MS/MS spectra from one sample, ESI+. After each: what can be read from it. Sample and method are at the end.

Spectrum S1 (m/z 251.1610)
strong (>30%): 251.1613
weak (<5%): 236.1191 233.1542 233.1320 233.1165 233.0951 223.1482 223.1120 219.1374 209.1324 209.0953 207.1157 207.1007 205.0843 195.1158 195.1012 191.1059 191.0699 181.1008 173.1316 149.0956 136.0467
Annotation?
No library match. Formula: undetermined. tR 8.6 min.

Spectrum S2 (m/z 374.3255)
strong (>30%): 255.2309 [C16H31O2+]
medium (5-30%): 374.3245 [C21H44NO4+ precursor] 280.9992
weak (<5%): 356.1911 355.9995 342.1730 328.1981 328.0050 320.0222 314.1802 292.0267 280.0279 278.9955 258.0664 253.0167
Which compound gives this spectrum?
Composition C21H44NO4+; not identified further. This scan alone may not settle the call. tR 8.7 min.

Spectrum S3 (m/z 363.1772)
strong (>30%): 363.1784 [C18H28NaO6+ precursor]
medium (5-30%): 345.1730 331.1896 331.1528 327.1954 327.1578 313.1431 307.1144 [C14H20NaO6+] 303.1959 285.1846 285.1481 [C18H21O3+] 257.1520 [C17H21O2+] 243.1365 [C16H19O2+] 224.1014 223.0934 [C10H16NaO4+]
weak (<5%): 313.1797 303.1595 299.1631 289.1425 [C17H21O4+] 229.1221 [C15H17O2+] 159.1155 [C12H15+] 135.0794 [C9H11O+]
Which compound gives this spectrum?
Best ion formula, uncertain: C18H28NaO6+. This ion alone may not settle the call. tR 8.7 min.

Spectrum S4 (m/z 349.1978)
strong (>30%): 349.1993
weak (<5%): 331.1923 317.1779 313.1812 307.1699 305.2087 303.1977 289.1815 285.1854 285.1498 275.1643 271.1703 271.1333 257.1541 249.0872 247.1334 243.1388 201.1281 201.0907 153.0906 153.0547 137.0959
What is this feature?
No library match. Formula: undetermined. Losses from the precursor: CO2 to 305.2087. Small ions: 153.0906 C9H13O2+, 137.0959 C9H13O+. tR 8.8 min.

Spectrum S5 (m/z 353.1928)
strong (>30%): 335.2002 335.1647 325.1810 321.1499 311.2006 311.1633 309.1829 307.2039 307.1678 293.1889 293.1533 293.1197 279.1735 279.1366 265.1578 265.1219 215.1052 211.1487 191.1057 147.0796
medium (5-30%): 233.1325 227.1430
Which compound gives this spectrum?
Best ion formula, uncertain: C17H30NaO6+. This ion alone may not settle the call. tR 8.8 min.

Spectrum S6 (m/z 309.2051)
strong (>30%): 277.1788 [C17H25O3+] 253.1414 [C14H21O4+] 249.1833 [C16H25O2+] 221.1160 [C13H17O3+] 193.1216 [C12H17O2+]
medium (5-30%): 291.1956 281.2105 [C17H29O3+] 281.1522 273.1478 267.1369 263.1414 249.1629 249.1261 209.1162 [C12H17O3+] 207.1003 [C12H15O3+] 203.1066 197.0790 [C10H13O4+] 179.1055 [C11H15O2+] 175.1117 [C12H15O+] 165.0538 [C9H9O3+] 133.1009 [C10H13+] 115.0383 [C5H7O3+]
Best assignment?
C18H29O4+; most likely C18H28O4 as [M+H]+. No structure assigned. tR 8.9 min.

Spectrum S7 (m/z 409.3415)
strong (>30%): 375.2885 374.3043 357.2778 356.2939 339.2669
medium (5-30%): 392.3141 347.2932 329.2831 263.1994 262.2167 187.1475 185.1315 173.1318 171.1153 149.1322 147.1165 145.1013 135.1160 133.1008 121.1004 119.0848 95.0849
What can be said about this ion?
Best ion formula, uncertain: C24H45N2O3+. tR 8.9 min.

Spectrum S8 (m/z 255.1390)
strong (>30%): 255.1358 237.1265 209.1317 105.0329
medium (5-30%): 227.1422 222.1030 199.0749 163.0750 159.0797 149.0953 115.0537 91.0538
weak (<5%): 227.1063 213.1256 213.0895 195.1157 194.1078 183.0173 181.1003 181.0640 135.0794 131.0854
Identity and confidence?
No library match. Formula: undetermined. Small ions: 149.0953 C10H13O+, 131.0854 C10H11+, 115.0537 C9H7+, 91.0538 C7H7+. Possible markers: 91.0538 (benzyl or tropylium). tR 8.9 min.

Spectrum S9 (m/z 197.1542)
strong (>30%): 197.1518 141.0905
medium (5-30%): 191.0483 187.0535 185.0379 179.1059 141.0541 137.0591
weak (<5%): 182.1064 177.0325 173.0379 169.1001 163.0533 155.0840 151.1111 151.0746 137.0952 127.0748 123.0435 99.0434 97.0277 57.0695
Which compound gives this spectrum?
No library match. Formula: undetermined. Losses from the precursor: C4H8 to 141.0905. Small ions: 141.0905 C8H13O2+, 57.0695 C4H9+. tR 8.9 min.

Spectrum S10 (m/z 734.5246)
strong (>30%): 133.0856 [C6H13O3+] 89.0592 [C4H9O2+]
medium (5-30%): 184.0724 177.1119 [C8H17O4+] 117.0901 [C6H13O2+] 107.0695 [C4H11O3+] 87.0435 [C4H7O2+] 85.1008 [C6H13+] 73.0645 [C4H9O+] 71.0852 [C5H11+]
weak (<5%): 610.3000 583.8669 499.1302 489.1991 461.6942 338.6817 307.1560 223.1737 130.0861 119.8847 109.0490 69.9178
Identity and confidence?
[M+NH4]+ of C35H72O14; a weak lead is CCCCCCCCCOCCOCCOCCOCCOCCOCCOCCOCCOCCOCCOCCOCCOCCO or something close to it. tR 9.0 min.
Chance of each structure for C35H72O14 [M+NH4]+: 0.40 CCCCCCCCCOCCOCCOCCOCCOCCOCCOCCOCCOCCOCCOCCOCCOCCO; 0.60 something else

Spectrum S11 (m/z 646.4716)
strong (>30%): 133.0853 [C6H13O3+] 89.0591 [C4H9O2+]
medium (5-30%): 588.2841 477.3086 454.0772 419.1139 366.7337 304.7036 257.1518 [C17H21O2+] 245.9214 184.0720 [C9H12O4+•] 177.1106 [C8H17O4+] 175.0927 152.8509 121.0405 117.0902 [C6H13O2+] 107.0693 [C4H11O3+] 104.1060 85.1004 [C6H13+] 71.0850 [C5H11+] 70.0029 62.0742
What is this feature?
C31H68NO12+; most likely C31H64O12 as [M+NH4]+. No structure assigned. tR 9.0 min.
Chance of each structure for C31H64O12 [M+NH4]+: 0.46 CCCCCCCCCOCCOCCOCCOCCOCCOCCOCCOCCOCCOCCOCCO; 0.54 something else

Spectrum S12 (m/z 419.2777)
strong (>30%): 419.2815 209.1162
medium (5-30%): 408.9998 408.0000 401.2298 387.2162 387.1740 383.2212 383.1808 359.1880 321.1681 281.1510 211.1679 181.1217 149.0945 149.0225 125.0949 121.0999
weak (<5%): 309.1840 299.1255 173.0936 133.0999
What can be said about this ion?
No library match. Formula candidates: C25H39O5+ (32% of fragment height). tR 9.1 min.

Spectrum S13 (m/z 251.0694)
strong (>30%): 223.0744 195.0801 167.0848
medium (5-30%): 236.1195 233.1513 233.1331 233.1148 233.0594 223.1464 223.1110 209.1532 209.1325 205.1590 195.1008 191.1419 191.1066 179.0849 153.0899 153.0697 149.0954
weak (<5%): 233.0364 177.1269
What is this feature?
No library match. Formula candidates: C16H11O3+ (44% of fragment height). Under C16H11O3+: assigned ions: 233.0594 C16H9O2+, 223.0744 C15H11O2+, 195.0801 C14H11O+, 179.0849 C14H11+, 167.0848 C13H11+, 153.0697 C12H9+. Losses from the precursor: CO to 223.0744. tR 9.4 min.

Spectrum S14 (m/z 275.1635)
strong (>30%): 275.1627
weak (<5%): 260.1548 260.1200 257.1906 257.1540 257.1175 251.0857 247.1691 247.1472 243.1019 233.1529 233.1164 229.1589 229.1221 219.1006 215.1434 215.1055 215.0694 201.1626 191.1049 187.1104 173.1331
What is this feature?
Composition C17H23O3+; not identified further. tR 9.4 min.

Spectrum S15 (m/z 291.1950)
strong (>30%): 291.1950 [C18H27O3+ precursor] 249.1840 [C16H25O2+]
weak (<5%): 259.1679 235.0689 217.1587
What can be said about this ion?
C18H27O3+; most likely C18H26O3 as [M+H]+. No structure assigned. tR 9.7 min.
Chance of each structure for C18H26O3 [M+H]+: 0.13 COc1cc(C)c(OC(C)=O)c2c1C(C)CCC2C(C)C; 0.87 something else

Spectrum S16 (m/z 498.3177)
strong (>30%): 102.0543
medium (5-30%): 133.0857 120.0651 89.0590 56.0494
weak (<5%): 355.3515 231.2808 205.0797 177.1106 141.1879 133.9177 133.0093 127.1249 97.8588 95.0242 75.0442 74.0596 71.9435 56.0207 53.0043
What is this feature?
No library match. Formula candidates: C23H49NO8P+ (54% of fragment height). The first would be C23H48NO8P as [M+H]+. Under C23H49NO8P+: fragments: 177.1106 C8H17O4+, 133.0857 C6H13O3+, 120.0651 C4H10NO3+, 102.0543 C4H8NO2+, 89.0590 C4H9O2+, 56.0494 C3H6N+. tR 9.7 min.

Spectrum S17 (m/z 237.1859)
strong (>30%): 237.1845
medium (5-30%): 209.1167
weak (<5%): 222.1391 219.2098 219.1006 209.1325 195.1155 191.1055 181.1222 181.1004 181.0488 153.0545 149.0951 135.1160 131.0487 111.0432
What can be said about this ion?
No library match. Formula: undetermined. Losses from the precursor: C4H8 to 181.1222. Small ions: 149.0951 C10H13O+, 135.1160 C10H15+, 111.0432 C6H7O2+. tR 9.7 min.

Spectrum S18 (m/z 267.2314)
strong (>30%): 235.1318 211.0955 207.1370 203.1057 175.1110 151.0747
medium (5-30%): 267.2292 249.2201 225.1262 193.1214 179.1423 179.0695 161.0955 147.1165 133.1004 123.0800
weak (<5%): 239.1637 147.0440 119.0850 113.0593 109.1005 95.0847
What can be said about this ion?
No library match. Formula: undetermined. Small ions: 123.0800 C8H11O+. tR 9.8 min.

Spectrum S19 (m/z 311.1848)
strong (>30%): 237.1114 [C13H17O4+] 209.1165 [C12H17O3+]
medium (5-30%): 255.1215 [C13H19O5+]
weak (<5%): 293.2474 293.1723 279.2310 269.1524 251.1791 251.1424 219.1012 181.0489 153.0539 109.1009 95.0856 83.0858
Identity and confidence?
C17H27O5+; most likely C17H26O5 as [M+H]+. No structure assigned. tR 10.0 min.

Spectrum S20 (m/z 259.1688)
strong (>30%): 259.1681 [C17H23O2+ precursor]
medium (5-30%): 203.1058 [C13H15O2+]
weak (<5%): 244.1255 243.0403 241.1946 241.1583 [C17H21O+] 241.1222 231.1747 231.1380 [C15H19O2+] 231.1015 217.1586 [C15H21O+] 217.1213 [C14H17O2+] 213.1268 [C15H17O+] 203.1436 199.1484 199.1123 189.1280 175.1119 [C12H15O+] 175.0745 [C11H11O2+] 161.0961 [C11H13O+] 159.1177 121.1013 [C9H13+]
What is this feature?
C17H23O2+; most likely C17H22O2 as [M+H]+. No structure assigned. tR 10.1 min.

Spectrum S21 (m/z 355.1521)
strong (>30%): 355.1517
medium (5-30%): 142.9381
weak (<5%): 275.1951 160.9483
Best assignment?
Best ion formula, uncertain: C21H23O5+. May be an in-source fragment. tR 10.1 min.

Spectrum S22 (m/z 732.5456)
strong (>30%): 133.0853 [C6H13O3+] 89.0591 [C4H9O2+]
medium (5-30%): 184.0731 177.1115 [C8H17O4+] 130.0861 117.0908 [C6H13O2+] 107.0701 [C4H11O3+] 87.0432 [C4H7O2+] 85.1005 [C6H13+] 73.0645 [C4H9O+] 71.0851 [C5H11+] 57.0701 [C4H9+]
weak (<5%): 684.6913 613.9224 549.3079 303.0091 249.8608 224.0227 175.0748 166.1584 100.9095 99.1167
Best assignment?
[M+NH4]+ of C36H74O13; a weak lead is CCCCCCCCCCCCOCCOCCOCCOCCOCCOCCOCCOCCOCCOCCOCCOCCO or something close to it. tR 10.1 min.
Chance of each structure for C36H74O13 [M+NH4]+: 0.51 CCCCCCCCCCCCOCCOCCOCCOCCOCCOCCOCCOCCOCCOCCOCCOCCO; 0.49 something else

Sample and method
Source given for the study: environmental samples
Mass spectrometer: Q Exactive
Material: deep seawater dissolved organic matter
Setting: California Current Ecosystem, deep water (>500 m)
Study: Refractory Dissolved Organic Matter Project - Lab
Tags: dissolved organic matter
Accession: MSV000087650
